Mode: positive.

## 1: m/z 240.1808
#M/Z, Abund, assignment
88.0217, 3, 
89.0599, 42, C4H9O2+
107.0704, 5, C4H11O3+ (piece *OCCOCCO)
133.0860, 27, 
134.0271, 4, 
151.0966, 4, C6H15O4+ (piece *OCCOCCOCCO)
177.1123, 6, C8H17O4+ (loss of C2H9NO)
195.1229, 100, C8H19O5+ (loss of C2H7N)
-> [M+NH4]+ of C10H22O5, probably 3,6,9,12-Tetraoxatetradecan-1-ol, CCOCCOCCOCCOCCO. Likely class: Organooxygen compounds. RT 0.6 min.
Candidates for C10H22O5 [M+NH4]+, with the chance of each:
0.73 3,6,9,12-Tetraoxatetradecan-1-ol, CCOCCOCCOCCOCCO
0.27 none of these

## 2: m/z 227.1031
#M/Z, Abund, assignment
84.0446, 45, C4H6NO+
116.0707, 50, C5H10NO2+
181.0973, 72, C9H13N2O2+ (loss of CH2O2)
209.0924, 100, C10H13N2O3+ (loss of H2O)
227.1035, 28, C10H15N2O4+ (precursor)
-> Tentatively PyroGlu-Pro, O=C1CCC(C(=O)N2CCCC2C(=O)O)N1 or a related isomer (C10H14N2O4, [M+H]+). Likely class: Carboxylic acids and derivatives. RT 0.6 min.
Candidates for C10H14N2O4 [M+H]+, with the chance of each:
0.53 PyroGlu-Pro, O=C1CCC(C(=O)N2CCCC2C(=O)O)N1
0.05 CC1=NC(C(=O)N2CCCC2C(=O)O)CO1
0.03 Cyclo(Pro-Glu), O=C(O)CCC1NC(=O)C2CCCN2C1=O
0.39 none of these

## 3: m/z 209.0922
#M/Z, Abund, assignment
84.0446, 38, C4H6NO+
86.0602, 62, C4H8NO+
87.0443, 8, C4H7O2+
103.0390, 9, C4H7O3+
121.0649, 46, C8H9O+ (loss of C2H4N2O2)
138.0913, 6, C8H12NO+ (loss of C2HNO2)
163.0186, 2, 
163.0966, 8, 
168.1131, 4, 
180.1021, 2, 
181.0973, 100, C9H13N2O2+ (loss of CO)
192.1020, 9, 
203.9386, 5, 
209.0922, 90, C10H13N2O3+ (precursor)
-> Likely formula C10H12N2O3 ([M+H]+, ion C10H13N2O3+). RT 0.6 min.
Candidates, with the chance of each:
0.30 Allobarbital, C=CCC1(CC=C)C(=O)NC(=O)NC1=O as [M+H]+
0.18 Cyclo(Pro-Glu), O=C(O)CCC1NC(=O)C2CCCN2C1=O as [M+H-H2O]+
0.52 none of these

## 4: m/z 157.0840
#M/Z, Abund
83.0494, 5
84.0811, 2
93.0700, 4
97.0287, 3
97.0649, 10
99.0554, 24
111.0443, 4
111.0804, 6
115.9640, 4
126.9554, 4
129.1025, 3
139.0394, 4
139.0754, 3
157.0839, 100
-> Small ions: 111.0443 C6H7O2+, 99.0554 C4H7N2O+, 97.0287 C5H5O2+, 84.0811 C5H10N+, 83.0494 C5H7O+. RT 0.6 min.

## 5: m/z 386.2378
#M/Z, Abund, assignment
140.0683, 35, 
153.1026, 5, C8H13N2O+
154.0864, 66, C8H12NO2+
171.1130, 100, C8H15N2O2+
225.1234, 15, C11H17N2O3+
241.1665, 30, C11H21N4O2+
242.1501, 44, C11H20N3O3+
259.1764, 4, C11H23N4O3+
341.1825, 4, 
341.2196, 24, C16H29N4O4+ (loss of CH3NO)
358.2444, 18, C16H32N5O4+ (loss of CO)
368.2288, 22, C17H30N5O4+ (loss of H2O)
369.2129, 12, C17H29N4O5+ (loss of NH3)
386.2378, 17, C17H32N5O5+ (precursor)
-> Best ion formula, uncertain: C17H32N5O5+. RT 0.6 min.

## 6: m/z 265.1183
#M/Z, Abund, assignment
85.0399, 24, C3H5N2O+
107.0492, 100, C7H7O+
113.0710, 45, C5H9N2O+
136.0757, 33, C8H10NO+
141.0661, 47, C6H9N2O2+
162.0548, 19, C9H8NO2+
170.0818, 14, C8H12NO3+ (loss of C5H5NO)
174.0917, 9, C11H12NO+ (loss of C2H5NO3)
184.0970, 14, C9H14NO3+ (loss of C4H3NO)
191.0822, 9, C10H11N2O2+ (loss of C3H6O2)
202.1066, 23, 
219.1131, 22, C12H15N2O2+ (loss of CH2O2)
247.1073, 37, C13H15N2O3+ (loss of H2O)
265.1176, 74, C13H17N2O4+ (precursor)
-> Tentatively CC(O)C1NC(=O)C(Cc2ccc(O)cc2)NC1=O or a related isomer (C13H16N2O4, [M+H]+). Likely class: Carboxylic acids and derivatives. RT 0.6 min.
Candidates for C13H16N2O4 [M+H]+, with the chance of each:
0.58 CC(O)C1NC(=O)C(Cc2ccc(O)cc2)NC1=O
0.04 O=C1NC(Cc2ccc(O)cc2)C(=O)NC1CCO (in silico)
0.38 none of these

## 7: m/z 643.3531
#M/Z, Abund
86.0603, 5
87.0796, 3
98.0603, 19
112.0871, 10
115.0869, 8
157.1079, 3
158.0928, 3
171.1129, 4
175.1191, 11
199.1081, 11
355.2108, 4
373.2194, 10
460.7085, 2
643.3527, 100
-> Small ions: 157.1079 C6H13N4O+, 115.0869 C5H11N2O+, 98.0603 C5H8NO+, 86.0603 C4H8NO+. RT 0.6 min.

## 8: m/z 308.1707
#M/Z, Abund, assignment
98.0602, 4, 
125.0711, 5, C6H9N2O+
166.0975, 2, 
167.1182, 13, C9H15N2O+
195.1129, 94, C10H15N2O2+
308.1717, 100, C14H22N5O3+ (precursor)
-> Likely formula C14H21N5O3 ([M+H]+, ion C14H22N5O3+). RT 0.6 min.

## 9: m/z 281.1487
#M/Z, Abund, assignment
91.0544, 4, 
119.0493, 5, C8H7O+
136.0758, 100, C8H10NO+
165.0548, 12, C9H9O3+
182.0814, 29, C9H12NO3+ (loss of C5H9NO)
235.1438, 7, C13H19N2O2+ (loss of CH2O2)
251.0506, 3, 
269.0617, 4, 
281.1486, 25, C14H21N2O4+ (precursor)
-> Likely formula C14H20N2O4 ([M+H]+, ion C14H21N2O4+). Likely class: Carboxylic acids and derivatives. RT 0.7 min.
Candidates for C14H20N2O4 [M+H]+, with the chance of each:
0.13 Val-Tyr, CC(C)C(N)C(=O)NC(Cc1ccc(O)cc1)C(=O)O
0.09 2-(5-aminopentanoylamino)-3-(4-hydroxyphenyl)propanoic acid, NCCCCC(=O)NC(Cc1ccc(O)cc1)C(=O)O
0.06 Tyrosyl-Valine, CC(C)C(NC(=O)C(N)Cc1ccc(O)cc1)C(=O)O
0.72 none of these

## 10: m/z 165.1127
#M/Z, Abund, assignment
77.0601, 2, 
89.0599, 44, C4H9O2+ (loss of C3H8O2)
95.0605, 38, 
103.0755, 100, C5H11O2+ (loss of C2H6O2)
105.0336, 7, 
133.0862, 5, C6H13O3+ (loss of CH4O)
134.0966, 2, 
141.9787, 6, 
165.1138, 2, C7H17O4+ (precursor)
-> [M+H]+ of C7H16O4; best candidate, uncertain: Triethylene glycol monomethyl ether, COCCOCCOCCO. RT 0.8 min.
Candidates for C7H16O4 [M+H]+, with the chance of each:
0.70 Triethylene glycol monomethyl ether, COCCOCCOCCO
0.30 none of these

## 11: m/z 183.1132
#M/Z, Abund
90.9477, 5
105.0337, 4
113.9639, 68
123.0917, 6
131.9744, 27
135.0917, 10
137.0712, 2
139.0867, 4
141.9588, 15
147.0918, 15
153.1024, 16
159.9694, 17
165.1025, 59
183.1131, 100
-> Best ion formula, uncertain: C9H15N2O2+. A better scan would help confirm this. RT 0.8 min.

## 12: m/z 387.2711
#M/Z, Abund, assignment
118.0864, 100, C5H12NO2+
154.0868, 3, 
183.1494, 4, C10H19N2O+
211.1443, 19, C11H19N2O2+
215.1396, 9, C10H19N2O3+
225.1719, 4, C11H21N4O+
253.1658, 6, C12H21N4O2+
270.1924, 91, C12H24N5O2+
387.2717, 25, C17H35N6O4+ (precursor)
-> Best ion formula, uncertain: C17H35N6O4+. RT 0.8 min.

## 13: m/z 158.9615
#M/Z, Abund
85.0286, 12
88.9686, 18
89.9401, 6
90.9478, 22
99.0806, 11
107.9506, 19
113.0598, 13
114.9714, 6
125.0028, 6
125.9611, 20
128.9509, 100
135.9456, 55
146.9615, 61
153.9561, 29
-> Likely inorganic or metal-containing ion. RT 0.8 min.

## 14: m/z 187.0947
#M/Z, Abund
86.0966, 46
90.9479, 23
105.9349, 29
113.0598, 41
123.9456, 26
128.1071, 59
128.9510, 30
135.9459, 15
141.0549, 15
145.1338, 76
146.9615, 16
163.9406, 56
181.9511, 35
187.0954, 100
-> Small ions: 141.0549 C7H9O3+. RT 0.8 min.

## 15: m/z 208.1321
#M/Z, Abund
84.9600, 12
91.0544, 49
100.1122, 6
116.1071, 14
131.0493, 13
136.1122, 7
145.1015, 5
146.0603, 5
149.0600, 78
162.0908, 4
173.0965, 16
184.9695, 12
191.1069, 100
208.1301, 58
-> Small ions: 145.1015 C11H13+, 136.1122 C9H14N+, 116.1071 C6H14NO+, 100.1122 C6H14N+, 91.0544 C7H7+. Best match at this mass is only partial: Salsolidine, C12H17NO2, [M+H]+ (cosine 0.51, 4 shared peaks). RT 0.8 min.

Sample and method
Source: Amycolatopsis
MS platform: Q-Exactive
Preparation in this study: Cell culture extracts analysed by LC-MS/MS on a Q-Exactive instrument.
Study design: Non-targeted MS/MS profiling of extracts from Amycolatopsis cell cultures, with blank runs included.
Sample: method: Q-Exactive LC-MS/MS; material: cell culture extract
Project: Amycolatopsis Extracts
Accession: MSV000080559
